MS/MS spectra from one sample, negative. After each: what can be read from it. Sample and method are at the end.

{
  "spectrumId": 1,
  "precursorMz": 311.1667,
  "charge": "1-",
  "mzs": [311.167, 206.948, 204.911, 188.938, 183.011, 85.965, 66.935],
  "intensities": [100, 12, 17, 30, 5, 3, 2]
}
Likely formula C17H28O3S ([M-H]-, ion C17H27O3S-). Observed at 3.6 min. Energy setting: 35.

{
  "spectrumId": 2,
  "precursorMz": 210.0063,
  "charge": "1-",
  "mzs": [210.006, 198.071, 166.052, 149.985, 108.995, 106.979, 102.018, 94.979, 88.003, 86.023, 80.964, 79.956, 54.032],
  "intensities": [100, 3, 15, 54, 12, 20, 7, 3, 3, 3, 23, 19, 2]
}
Tentative composition C5H8NO6S-. The call may need more than this one scan. Much of the strong signal is not assigned to this ion. Observed at 2.3 min. Energy setting: 35.

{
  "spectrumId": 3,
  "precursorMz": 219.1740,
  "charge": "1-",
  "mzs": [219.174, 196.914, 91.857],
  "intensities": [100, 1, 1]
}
Ion formula C15H23O-; adduct and structure open. A better scan would help confirm this. Observed at 0.3 min. Energy setting: 35.

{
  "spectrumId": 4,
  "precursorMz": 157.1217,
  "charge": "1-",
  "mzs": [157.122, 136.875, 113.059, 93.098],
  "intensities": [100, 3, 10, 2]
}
Tentative composition C9H17O2-. A better scan would help confirm this. Observed at 0.3 min. Energy setting: 35.

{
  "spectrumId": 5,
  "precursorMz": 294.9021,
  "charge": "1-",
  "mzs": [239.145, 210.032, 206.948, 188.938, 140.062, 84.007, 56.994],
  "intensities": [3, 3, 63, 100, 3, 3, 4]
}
Likely inorganic or metal-containing ion. Estimated probability 0.80. Observed at 1.5 min. Energy setting: 35.

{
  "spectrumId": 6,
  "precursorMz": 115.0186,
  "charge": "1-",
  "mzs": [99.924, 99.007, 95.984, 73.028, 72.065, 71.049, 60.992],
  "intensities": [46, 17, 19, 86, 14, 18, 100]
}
Tentative composition C8H3O-. May be an in-source fragment. Much of the strong signal is not assigned to this ion. The spectrum may be mixed. Observed at 3.5 min. Energy setting: 35.

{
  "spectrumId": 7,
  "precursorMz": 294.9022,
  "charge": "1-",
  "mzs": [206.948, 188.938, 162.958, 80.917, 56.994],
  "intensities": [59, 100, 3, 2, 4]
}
Likely inorganic or metal-containing ion. Estimated probability 0.80. Observed at 2.8 min. Energy setting: 35.

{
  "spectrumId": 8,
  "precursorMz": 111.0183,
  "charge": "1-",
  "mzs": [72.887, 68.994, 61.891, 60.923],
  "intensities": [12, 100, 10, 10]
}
Likely inorganic or metal-containing ion. A better scan would help confirm this. Estimated probability 0.77. Observed at 3.4 min. Energy setting: 35.

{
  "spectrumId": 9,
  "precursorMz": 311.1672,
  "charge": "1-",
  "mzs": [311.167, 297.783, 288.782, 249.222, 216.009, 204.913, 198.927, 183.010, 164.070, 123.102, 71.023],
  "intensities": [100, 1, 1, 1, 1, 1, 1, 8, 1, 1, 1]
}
Ion formula C17H27O3S-; adduct and structure open. A better scan would help confirm this. Observed at 1.7 min. Energy setting: 35.

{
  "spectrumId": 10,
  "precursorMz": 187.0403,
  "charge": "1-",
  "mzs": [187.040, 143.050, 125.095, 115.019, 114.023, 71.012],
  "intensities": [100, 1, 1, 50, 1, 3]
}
Candidate ion formulas, none certain: C11H7O3- (69% of fragment height). Observed at 3.3 min. Energy setting: 35.

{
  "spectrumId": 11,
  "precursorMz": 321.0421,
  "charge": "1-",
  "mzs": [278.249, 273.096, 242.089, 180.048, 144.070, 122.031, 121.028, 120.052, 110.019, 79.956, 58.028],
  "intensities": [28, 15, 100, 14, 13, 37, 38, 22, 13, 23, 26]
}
Tentative composition C15H13O6S-. A better scan would help confirm this. Much of the strong signal is not assigned to this ion. Observed at 1.7 min. Energy setting: 35.

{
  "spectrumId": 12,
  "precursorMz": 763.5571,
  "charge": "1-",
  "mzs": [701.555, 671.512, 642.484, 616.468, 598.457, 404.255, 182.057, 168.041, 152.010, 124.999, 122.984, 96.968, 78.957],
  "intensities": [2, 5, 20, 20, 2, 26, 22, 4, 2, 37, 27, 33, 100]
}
Tentative composition C40H80N2O9P-. Much of the strong signal is not assigned to this ion. Observed at 1.9 min. Energy setting: 35.

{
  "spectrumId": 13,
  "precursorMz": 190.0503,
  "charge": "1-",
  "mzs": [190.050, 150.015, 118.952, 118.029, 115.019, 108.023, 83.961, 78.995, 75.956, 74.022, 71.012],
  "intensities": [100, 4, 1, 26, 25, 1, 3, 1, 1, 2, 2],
  "label": ["C10H8NO3- (precursor)", "", "", "C7H4NO-", "", "", "", "", "", "", ""]
}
Tentative composition C10H8NO3-. Estimated probability 0.73. Observed at 3.8 min. Energy setting: 35.

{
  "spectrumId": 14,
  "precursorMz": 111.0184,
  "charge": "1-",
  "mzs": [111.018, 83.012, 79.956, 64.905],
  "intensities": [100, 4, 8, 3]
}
Likely inorganic or metal-containing ion. A better scan would help confirm this. Estimated probability 0.76. Observed at 3.0 min. Energy setting: 35.

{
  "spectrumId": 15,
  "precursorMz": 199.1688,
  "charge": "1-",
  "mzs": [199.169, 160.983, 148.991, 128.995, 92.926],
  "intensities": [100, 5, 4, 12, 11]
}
Tentative composition C12H23O2-. The spectrum may be mixed. Observed at 0.9 min. Energy setting: 35.

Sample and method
Organism or sample type: Mus musculus
Acquired on: Thermo Q Exactive Orbitrap
Preparation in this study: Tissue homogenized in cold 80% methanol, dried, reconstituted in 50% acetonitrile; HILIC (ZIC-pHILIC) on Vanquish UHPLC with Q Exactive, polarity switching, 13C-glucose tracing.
Material: placenta
Genotype: Akita (diabetic dam)
Method: HILIC, polarity switching, 13C-glucose tracing
Run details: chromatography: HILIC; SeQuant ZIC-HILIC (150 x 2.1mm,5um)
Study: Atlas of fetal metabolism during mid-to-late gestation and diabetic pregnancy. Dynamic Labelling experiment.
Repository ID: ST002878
